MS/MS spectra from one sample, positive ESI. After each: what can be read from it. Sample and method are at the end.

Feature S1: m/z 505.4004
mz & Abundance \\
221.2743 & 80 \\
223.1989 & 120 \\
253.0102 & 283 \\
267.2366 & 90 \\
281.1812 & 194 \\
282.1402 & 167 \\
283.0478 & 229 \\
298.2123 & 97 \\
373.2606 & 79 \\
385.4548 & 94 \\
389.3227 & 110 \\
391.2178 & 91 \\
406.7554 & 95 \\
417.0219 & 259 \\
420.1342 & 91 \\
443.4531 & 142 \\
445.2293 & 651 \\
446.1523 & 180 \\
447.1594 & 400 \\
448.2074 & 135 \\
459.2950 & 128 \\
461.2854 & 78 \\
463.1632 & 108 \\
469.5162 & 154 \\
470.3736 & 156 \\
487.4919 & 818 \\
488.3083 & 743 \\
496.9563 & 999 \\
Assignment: Tentative composition C30H53N2O4+. A better scan would help confirm this. Retention 1544 s.

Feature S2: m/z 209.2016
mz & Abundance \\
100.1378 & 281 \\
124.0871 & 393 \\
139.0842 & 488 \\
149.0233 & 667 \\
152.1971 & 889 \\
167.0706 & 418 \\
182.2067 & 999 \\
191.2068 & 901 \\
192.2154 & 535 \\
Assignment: The ion is C13H25N2+. A better scan would help confirm this. Retention 1589 s.

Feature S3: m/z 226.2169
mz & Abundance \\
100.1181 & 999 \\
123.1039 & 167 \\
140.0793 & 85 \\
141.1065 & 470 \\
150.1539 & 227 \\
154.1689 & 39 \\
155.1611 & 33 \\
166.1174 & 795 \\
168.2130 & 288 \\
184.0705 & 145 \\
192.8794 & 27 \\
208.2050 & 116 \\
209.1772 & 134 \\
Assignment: Tentative composition C14H28NO+. A better scan would help confirm this. Retention 1582 s.

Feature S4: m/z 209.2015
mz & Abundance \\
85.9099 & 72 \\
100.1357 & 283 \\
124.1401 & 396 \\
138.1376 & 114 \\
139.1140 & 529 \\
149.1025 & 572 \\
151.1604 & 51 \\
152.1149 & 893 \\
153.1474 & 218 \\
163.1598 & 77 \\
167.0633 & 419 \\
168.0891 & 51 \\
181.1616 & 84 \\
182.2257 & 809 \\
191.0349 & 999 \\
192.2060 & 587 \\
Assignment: The ion is C13H25N2+. A better scan would help confirm this. Retention 1560 s.

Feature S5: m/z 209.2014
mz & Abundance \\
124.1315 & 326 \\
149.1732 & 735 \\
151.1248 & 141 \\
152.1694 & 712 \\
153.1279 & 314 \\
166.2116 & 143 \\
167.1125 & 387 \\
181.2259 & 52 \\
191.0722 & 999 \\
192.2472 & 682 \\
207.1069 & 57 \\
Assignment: The ion is C13H25N2+. A better scan would help confirm this. Retention 1546 s.

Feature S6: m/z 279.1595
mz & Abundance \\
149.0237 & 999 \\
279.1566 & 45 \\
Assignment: Likely formula C16H22O4 ([M+H]+, ion C16H23O4+). Retention 1548 s.
Peaks:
  149.0237 C8H5O3+ (loss of C8H18O)
  279.1566 C16H23O4+ (precursor)
Possible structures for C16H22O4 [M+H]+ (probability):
  Dibutyl phthalate, CCCCOC(=O)c1ccccc1C(=O)OCCCC: 30%
  Diisobutyl phthalate, CC(C)COC(=O)c1ccccc1C(=O)OCC(C)C: 7%
  Octyl hydrogen phthalate, CCCCCCCCOC(=O)c1ccccc1C(=O)O: 7%
  something else: 56%

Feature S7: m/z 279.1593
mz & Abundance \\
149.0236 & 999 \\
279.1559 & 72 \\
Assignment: Likely formula C16H22O4 ([M+H]+, ion C16H23O4+). Retention 1558 s.
Peaks:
  149.0236 C8H5O3+ (loss of C8H18O)
Possible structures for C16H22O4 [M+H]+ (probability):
  Diisobutyl phthalate, CC(C)COC(=O)c1ccccc1C(=O)OCC(C)C: 30%
  Dibutyl phthalate, CCCCOC(=O)c1ccccc1C(=O)OCCCC: 7%
  Octyl hydrogen phthalate, CCCCCCCCOC(=O)c1ccccc1C(=O)O: 7%
  2-Methyl butyl propyl phthalate, CCCOC(=O)c1ccccc1C(=O)OCC(C)CC: 3%
  something else: 53%

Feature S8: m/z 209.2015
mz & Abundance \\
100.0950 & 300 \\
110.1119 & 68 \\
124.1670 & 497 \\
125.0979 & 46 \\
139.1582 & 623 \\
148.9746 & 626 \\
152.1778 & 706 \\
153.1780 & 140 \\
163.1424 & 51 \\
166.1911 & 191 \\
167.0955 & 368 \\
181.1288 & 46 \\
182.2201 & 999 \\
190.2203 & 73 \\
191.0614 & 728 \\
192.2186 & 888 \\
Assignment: The ion is C13H25N2+. A better scan would help confirm this. Retention 1569 s.

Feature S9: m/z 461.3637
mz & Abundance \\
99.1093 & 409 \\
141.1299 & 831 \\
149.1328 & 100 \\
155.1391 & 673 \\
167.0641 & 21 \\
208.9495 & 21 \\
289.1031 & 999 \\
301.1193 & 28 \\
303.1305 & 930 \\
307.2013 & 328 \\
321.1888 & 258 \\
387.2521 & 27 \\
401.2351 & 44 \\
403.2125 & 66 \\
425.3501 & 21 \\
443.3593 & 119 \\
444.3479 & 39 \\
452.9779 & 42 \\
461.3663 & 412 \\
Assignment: The ion is C29H49O4+. A better scan would help confirm this. Some main peaks are unassigned, so the spectrum may be mixed. Retention 1554 s.

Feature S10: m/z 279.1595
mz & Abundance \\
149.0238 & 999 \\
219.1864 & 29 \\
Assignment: Likely formula C16H22O4 ([M+H]+, ion C16H23O4+). Retention 1587 s.
Peaks:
  149.0238 C8H5O3+ (loss of C8H18O)
Possible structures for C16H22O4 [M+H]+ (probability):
  Diisobutyl phthalate, CC(C)COC(=O)c1ccccc1C(=O)OCC(C)C: 30%
  Dibutyl phthalate, CCCCOC(=O)c1ccccc1C(=O)OCCCC: 8%
  Octyl hydrogen phthalate, CCCCCCCCOC(=O)c1ccccc1C(=O)O: 6%
  MEHP, CCCCC(CC)COC(=O)c1ccccc1C(=O)O: 6%
  2-Methyl butyl propyl phthalate, CCCOC(=O)c1ccccc1C(=O)OCC(C)CC: 3%
  something else: 47%

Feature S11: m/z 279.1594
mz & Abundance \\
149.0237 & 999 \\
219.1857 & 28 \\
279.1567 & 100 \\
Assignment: Likely formula C16H22O4 ([M+H]+, ion C16H23O4+). Retention 1539 s.
Peaks:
  149.0237 C8H5O3+ (loss of C8H18O)
  279.1567 C16H23O4+ (precursor)
Possible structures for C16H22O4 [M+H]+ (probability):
  Dibutyl phthalate, CCCCOC(=O)c1ccccc1C(=O)OCCCC: 30%
  Octyl hydrogen phthalate, CCCCCCCCOC(=O)c1ccccc1C(=O)O: 7%
  Diisobutyl phthalate, CC(C)COC(=O)c1ccccc1C(=O)OCC(C)C: 6%
  something else: 57%

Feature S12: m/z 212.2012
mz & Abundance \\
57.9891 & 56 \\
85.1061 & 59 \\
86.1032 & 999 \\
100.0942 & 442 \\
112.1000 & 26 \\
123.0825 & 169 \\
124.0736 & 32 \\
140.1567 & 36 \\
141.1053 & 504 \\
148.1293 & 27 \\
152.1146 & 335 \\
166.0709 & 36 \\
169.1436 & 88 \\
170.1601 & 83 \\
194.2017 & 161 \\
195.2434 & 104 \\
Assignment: Tentative composition C13H26NO+. Some main peaks are unassigned, so the spectrum may be mixed. Retention 1567 s.

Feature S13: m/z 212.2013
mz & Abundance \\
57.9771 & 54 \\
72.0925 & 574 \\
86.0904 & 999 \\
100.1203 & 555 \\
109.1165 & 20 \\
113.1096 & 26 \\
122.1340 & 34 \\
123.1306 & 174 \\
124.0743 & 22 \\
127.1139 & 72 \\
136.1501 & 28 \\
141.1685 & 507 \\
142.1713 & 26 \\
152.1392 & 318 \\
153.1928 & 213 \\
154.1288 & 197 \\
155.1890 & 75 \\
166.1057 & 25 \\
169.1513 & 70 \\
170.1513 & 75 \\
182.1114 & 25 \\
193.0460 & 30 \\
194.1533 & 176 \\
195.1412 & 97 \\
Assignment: Tentative composition C13H26NO+. Some main peaks are unassigned, so the spectrum may be mixed. Retention 1589 s.

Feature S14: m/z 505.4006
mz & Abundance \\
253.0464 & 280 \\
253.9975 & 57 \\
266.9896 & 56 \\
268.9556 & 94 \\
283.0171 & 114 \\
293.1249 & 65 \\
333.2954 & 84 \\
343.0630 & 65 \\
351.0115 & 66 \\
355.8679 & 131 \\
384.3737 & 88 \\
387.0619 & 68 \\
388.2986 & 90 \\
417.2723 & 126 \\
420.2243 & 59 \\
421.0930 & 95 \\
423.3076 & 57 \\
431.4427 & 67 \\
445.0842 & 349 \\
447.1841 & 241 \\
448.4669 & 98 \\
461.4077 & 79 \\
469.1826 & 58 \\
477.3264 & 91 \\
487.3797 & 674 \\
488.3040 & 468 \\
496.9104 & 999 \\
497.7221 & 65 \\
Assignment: Tentative composition C30H53N2O4+. A better scan would help confirm this. Retention 1592 s.

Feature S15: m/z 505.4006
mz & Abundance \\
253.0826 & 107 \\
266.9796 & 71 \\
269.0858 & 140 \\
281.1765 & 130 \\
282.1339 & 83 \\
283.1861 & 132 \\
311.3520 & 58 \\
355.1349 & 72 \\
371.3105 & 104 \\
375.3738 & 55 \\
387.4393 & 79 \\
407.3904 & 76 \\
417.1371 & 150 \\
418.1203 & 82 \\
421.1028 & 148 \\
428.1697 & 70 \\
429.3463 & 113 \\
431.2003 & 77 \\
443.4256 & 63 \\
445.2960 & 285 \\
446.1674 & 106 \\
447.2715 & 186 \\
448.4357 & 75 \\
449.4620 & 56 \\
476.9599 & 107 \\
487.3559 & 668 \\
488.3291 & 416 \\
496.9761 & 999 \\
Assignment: Tentative composition C30H53N2O4+. A better scan would help confirm this. Retention 1582 s.

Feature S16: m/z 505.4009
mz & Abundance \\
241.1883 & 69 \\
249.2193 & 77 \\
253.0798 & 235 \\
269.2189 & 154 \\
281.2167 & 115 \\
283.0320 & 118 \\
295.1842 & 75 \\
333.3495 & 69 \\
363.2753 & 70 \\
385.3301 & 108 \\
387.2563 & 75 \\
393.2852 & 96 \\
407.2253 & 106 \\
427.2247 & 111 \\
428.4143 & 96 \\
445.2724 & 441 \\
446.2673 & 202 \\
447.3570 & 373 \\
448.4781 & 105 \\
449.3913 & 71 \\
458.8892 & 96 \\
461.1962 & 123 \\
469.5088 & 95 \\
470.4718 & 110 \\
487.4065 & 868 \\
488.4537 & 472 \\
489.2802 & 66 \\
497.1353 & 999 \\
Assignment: Tentative composition C30H53N2O4+. A better scan would help confirm this. Retention 1552 s.

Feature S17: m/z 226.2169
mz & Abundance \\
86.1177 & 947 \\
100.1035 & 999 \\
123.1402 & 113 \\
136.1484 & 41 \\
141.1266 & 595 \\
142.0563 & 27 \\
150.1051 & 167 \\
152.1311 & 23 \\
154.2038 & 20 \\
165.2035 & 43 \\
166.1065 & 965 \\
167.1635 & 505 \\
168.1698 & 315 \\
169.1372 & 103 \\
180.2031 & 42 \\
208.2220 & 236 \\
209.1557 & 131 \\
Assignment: Tentative composition C14H28NO+. A better scan would help confirm this. Retention 1570 s.

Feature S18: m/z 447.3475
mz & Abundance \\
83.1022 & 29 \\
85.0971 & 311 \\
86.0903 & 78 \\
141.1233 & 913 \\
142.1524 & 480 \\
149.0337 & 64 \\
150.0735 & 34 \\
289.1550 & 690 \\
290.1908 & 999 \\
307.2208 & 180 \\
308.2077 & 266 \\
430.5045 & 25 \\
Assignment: Tentative composition C28H47O4+. Some main peaks are unassigned, so the spectrum may be mixed. Retention 1570 s.

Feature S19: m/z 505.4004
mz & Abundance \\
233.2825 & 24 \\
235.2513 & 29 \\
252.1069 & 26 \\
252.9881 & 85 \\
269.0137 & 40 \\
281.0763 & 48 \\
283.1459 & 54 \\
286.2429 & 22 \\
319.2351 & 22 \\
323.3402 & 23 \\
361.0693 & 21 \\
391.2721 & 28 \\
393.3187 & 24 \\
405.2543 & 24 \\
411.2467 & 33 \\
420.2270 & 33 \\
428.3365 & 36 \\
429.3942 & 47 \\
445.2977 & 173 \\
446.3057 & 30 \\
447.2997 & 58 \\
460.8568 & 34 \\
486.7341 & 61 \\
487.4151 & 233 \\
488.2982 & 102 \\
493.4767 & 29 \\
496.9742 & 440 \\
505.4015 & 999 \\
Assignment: Tentative composition C30H53N2O4+. A better scan would help confirm this. Retention 1573 s.

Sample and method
Acquired on: LTQ Velos ETD
This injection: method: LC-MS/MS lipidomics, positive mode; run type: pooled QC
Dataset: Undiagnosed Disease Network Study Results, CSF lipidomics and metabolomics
